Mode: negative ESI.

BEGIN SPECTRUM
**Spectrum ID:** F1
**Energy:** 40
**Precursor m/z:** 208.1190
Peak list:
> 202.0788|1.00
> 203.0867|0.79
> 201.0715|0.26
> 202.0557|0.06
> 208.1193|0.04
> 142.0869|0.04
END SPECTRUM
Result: Best ion formula, uncertain: C8H18NO5-. Some main peaks are unassigned, so the spectrum may be mixed. Retention time: 1.7 min.

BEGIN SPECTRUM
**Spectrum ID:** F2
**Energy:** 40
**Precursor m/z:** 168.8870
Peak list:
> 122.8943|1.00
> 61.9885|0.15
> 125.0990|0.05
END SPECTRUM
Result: Likely inorganic or metal-containing ion. The spectrum may be mixed. Retention time: 1.6 min.

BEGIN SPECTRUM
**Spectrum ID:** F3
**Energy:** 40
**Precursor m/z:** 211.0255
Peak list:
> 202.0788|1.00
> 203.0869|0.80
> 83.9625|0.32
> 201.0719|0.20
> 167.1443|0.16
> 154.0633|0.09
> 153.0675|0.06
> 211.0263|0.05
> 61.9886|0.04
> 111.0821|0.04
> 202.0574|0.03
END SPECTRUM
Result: Unknown. The spectrum may be mixed. Retention time: 1.7 min.

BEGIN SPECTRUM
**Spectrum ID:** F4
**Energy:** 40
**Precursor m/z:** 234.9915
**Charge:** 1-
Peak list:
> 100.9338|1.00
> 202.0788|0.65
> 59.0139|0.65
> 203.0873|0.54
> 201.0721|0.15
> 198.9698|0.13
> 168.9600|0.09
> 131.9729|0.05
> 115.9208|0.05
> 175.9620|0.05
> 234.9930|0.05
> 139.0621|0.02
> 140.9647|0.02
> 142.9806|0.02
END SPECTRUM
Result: Losses from the precursor: 2 H2O to 198.9698. Fragments with one fitting formula: 59.0139 C2H3O2-. Retention time: 1.5 min.

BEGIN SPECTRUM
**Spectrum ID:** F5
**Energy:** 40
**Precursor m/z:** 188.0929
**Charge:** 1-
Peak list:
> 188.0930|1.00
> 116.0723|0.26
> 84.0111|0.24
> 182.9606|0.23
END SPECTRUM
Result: C8H14NO4-; most likely C8H15NO4 as [M-H]-. No structure assigned. Retention time: 1.8 min.

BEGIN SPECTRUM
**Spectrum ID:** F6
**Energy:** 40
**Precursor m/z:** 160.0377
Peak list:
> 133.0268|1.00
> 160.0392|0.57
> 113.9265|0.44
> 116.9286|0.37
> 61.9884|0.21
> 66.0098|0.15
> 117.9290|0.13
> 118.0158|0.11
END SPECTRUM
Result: Best ion formula, uncertain: C5H2N7-. This spectrum alone may not be enough to confirm it. The spectrum may be mixed. Retention time: 1.6 min.

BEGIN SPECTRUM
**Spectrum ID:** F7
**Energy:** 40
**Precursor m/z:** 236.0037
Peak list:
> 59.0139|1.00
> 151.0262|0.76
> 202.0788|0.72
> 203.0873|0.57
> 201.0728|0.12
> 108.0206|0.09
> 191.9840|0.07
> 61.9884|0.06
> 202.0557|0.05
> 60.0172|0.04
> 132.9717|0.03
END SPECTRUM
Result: Unknown. The spectrum may be mixed. Retention time: 1.8 min.

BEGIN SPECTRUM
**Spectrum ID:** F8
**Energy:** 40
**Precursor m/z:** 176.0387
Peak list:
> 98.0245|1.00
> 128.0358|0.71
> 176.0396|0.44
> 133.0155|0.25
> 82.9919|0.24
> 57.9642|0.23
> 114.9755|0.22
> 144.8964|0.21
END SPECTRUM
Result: Tentatively N-formyl-l-methionine, CSCCC(NC=O)C(=O)O (C6H11NO3S, [M-H]-). Retention time: 1.8 min.
Ranked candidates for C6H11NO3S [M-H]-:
  0.61 N-formyl-l-methionine, CSCCC(NC=O)C(=O)O
  0.39 none of these
Peak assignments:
  98.0245: C4H4NO2- loss of C2H6OS
  128.0358: C5H6NO3- loss of CH4S
  176.0396: C6H10NO3S- (precursor)

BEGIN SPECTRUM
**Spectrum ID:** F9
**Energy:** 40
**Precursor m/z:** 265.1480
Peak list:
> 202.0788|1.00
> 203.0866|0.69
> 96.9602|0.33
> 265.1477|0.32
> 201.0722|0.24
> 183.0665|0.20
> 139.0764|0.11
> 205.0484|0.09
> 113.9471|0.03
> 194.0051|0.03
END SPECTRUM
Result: Ion formula C12H25O4S-; adduct and structure open. Some main peaks are unassigned, so the spectrum may be mixed. The spectrum may be mixed. Retention time: 1.1 min.

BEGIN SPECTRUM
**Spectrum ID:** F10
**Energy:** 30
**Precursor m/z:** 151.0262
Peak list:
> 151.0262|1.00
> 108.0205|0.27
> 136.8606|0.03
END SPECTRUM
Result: C5H3N4O2-; most likely C5H4N4O2 as [M-H]-. No structure assigned. A better scan would help confirm this. Retention time: 1.8 min.
Ranked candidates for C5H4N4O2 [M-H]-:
  0.43 Oxypurinol, O=c1nc2[nH][nH]cc-2c(=O)[nH]1
  0.57 none of these
Peak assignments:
  108.0205: C4H2N3O- loss of HNCO
  151.0262: C5H3N4O2- (precursor)

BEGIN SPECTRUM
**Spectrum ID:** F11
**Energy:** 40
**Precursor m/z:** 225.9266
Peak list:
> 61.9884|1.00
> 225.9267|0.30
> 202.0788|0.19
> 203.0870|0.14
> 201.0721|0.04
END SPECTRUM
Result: Formula candidates: C3H2BrFN3O3- 1.00. Retention time: 1.6 min.

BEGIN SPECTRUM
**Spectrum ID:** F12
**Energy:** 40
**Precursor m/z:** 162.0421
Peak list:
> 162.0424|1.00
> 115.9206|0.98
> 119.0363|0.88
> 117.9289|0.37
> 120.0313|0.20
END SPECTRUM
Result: C6H4N5O-; most likely C6H5N5O as [M-H]-. No structure assigned. Retention time: 1.7 min.

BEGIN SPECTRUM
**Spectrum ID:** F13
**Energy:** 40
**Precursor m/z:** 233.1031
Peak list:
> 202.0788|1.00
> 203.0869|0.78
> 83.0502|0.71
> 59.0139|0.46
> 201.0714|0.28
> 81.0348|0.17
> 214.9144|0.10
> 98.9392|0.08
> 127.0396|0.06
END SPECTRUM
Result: Ion formula C10H17O6-; adduct and structure open. Some main peaks are unassigned, so the spectrum may be mixed. The spectrum may be mixed. Retention time: 1.6 min.

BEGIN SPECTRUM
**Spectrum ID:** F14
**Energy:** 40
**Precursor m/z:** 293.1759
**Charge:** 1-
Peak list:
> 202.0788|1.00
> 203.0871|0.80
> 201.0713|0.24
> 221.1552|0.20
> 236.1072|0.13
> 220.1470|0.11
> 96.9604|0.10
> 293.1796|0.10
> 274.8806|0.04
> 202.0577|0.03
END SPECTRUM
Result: Best ion formula, uncertain: C17H25O4-. Some main peaks are unassigned, so the spectrum may be mixed. Retention time: 1.3 min.

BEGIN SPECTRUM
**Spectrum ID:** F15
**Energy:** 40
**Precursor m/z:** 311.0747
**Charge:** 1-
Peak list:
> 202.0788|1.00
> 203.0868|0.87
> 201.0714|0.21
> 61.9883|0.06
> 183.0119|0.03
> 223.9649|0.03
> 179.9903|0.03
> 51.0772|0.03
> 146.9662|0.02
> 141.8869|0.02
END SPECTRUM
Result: Formula candidates: C18H15O3S- 0.90. The first would be C18H16O3S as [M-H]-. The spectrum may be mixed. Retention time: 1.4 min.

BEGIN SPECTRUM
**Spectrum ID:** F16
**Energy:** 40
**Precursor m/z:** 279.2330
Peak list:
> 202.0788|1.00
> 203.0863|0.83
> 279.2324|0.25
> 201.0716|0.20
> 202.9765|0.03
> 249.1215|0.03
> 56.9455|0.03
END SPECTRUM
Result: Best ion formula, uncertain: C18H31O2-. Some main peaks are unassigned, so the spectrum may be mixed. Retention time: 1.0 min.

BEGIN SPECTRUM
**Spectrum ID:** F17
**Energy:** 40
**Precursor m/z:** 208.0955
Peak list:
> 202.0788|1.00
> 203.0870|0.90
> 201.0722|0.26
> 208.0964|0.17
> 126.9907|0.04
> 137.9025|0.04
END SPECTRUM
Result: Ion formula C9H15NNaO3-; adduct and structure open. Another ion of the same compound would help confirm this. Some main peaks are unassigned, so the spectrum may be mixed. Retention time: 1.9 min.

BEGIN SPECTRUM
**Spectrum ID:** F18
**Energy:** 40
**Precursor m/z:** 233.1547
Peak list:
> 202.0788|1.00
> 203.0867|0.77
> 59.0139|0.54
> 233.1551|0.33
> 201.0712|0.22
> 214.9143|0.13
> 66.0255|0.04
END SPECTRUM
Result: C15H21O2-; most likely C15H22O2 as [M-H]-. No structure assigned. Some main peaks are unassigned, so the spectrum may be mixed. The spectrum may be mixed. Retention time: 1.7 min.

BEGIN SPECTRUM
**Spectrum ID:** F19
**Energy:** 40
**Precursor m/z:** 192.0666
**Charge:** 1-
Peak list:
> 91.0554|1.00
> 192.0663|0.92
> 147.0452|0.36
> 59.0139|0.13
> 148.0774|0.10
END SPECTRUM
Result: Likely N-Formyl-phenylalanine, O=CNC(Cc1ccccc1)C(=O)O (C10H11NO3, [M-H]-). Retention time: 1.5 min.
Ranked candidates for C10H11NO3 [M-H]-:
  0.74 N-Formyl-phenylalanine, O=CNC(Cc1ccccc1)C(=O)O
  0.06 (1-formamido-2-phenylethyl) formate, O=CNC(Cc1ccccc1)OC=O
  0.20 none of these
Peak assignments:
  59.0139: C2H3O2- acetate or sugar cross-ring ion
  91.0554: C7H7- from *Cc1ccccc1
  147.0452: C9H7O2- loss of CH3NO
  148.0774: C9H10NO- loss of CO2
  192.0663: C10H10NO3- (precursor)

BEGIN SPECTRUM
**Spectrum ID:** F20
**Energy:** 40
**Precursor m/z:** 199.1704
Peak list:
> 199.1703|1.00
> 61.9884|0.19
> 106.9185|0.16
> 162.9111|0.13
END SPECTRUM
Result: Best ion formula, uncertain: C12H23O2-. The spectrum may be mixed. Retention time: 1.1 min.

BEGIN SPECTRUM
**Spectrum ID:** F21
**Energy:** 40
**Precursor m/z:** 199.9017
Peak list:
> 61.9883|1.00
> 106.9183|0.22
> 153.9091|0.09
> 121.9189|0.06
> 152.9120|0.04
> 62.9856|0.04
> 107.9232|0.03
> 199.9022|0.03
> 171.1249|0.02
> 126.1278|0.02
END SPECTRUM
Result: Likely inorganic or metal-containing ion. Retention time: 1.6 min.

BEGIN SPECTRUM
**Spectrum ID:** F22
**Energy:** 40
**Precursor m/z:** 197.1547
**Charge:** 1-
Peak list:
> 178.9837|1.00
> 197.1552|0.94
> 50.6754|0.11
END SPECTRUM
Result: Ion formula C12H21O2-; adduct and structure open. A better scan would help confirm this. The spectrum may be mixed. Retention time: 1.2 min.

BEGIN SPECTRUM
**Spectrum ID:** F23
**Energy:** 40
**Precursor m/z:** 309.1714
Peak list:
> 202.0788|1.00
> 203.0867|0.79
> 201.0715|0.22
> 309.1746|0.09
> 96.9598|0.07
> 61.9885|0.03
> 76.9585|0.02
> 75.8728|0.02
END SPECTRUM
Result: Formula candidates: C18H21N4O- 0.18; C17H25O5- 0.14. Retention time: 1.3 min.

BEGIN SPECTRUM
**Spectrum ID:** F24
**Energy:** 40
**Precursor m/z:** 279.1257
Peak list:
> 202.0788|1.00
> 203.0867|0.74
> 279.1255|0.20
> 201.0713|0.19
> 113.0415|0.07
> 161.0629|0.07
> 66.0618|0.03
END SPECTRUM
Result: Formula candidates: C16H15N4O- 0.26. Retention time: 1.6 min.

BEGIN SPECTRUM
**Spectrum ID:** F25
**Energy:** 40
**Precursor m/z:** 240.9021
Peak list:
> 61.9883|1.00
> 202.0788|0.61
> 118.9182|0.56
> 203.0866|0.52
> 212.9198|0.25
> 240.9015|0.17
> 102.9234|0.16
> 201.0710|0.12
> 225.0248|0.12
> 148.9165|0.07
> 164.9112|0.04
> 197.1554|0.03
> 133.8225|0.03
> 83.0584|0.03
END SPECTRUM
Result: Likely inorganic or metal-containing ion. Retention time: 1.6 min.

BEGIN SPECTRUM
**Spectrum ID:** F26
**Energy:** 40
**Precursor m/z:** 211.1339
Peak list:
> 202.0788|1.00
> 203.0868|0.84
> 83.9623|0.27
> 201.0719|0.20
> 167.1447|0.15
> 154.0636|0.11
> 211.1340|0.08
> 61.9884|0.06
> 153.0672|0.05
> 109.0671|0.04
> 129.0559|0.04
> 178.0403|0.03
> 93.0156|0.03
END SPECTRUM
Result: C12H19O3-; most likely C12H20O3 as [M-H]-. No structure assigned. Some main peaks are unassigned, so the spectrum may be mixed. The spectrum may be mixed. Retention time: 1.7 min.

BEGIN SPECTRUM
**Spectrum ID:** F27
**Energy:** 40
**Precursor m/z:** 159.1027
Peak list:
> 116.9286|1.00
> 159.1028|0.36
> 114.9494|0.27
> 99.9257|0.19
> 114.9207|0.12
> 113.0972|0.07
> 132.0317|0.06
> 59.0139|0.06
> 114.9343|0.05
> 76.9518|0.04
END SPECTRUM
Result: Ion formula C8H15O3-; adduct and structure open. Some main peaks are unassigned, so the spectrum may be mixed. The spectrum may be mixed. Retention time: 1.4 min.

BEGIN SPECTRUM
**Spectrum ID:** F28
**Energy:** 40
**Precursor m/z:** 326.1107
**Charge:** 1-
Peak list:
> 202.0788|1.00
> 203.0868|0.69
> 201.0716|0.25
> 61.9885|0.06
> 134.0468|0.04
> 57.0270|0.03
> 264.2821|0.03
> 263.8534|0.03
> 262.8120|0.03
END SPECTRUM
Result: Formula candidates: C18H14F2N3O- 0.31. Retention time: 1.2 min.

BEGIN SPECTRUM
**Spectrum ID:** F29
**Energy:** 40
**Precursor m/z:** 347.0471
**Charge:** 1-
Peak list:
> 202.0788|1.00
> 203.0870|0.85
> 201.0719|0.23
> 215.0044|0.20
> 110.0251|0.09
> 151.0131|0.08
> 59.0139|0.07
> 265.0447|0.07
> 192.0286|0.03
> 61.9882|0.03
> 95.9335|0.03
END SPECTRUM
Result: Losses from the precursor: C5H8O4 to 215.0044. Fragments with one fitting formula: 110.0251 C5H4NO2-, 59.0139 C2H3O2-. Retention time: 1.4 min.

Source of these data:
MS platform: Thermo Orbitrap Exploris 120
Run type: pooled QC
Sample metadata: material: Tumor cells; chromatography: HILIC; Atlantis Premier BEH Z-HILIC Column (2.1 × 100 mm, 1.7 μm)
Study: Metabolic Flux Analysis of Glycolysis and the Pentose Phosphate Pathway Using U-¹³C-Glucose Stable Isotope Tracing in Wild-type and sgTIGAR HT-29 Cl.16E Cells
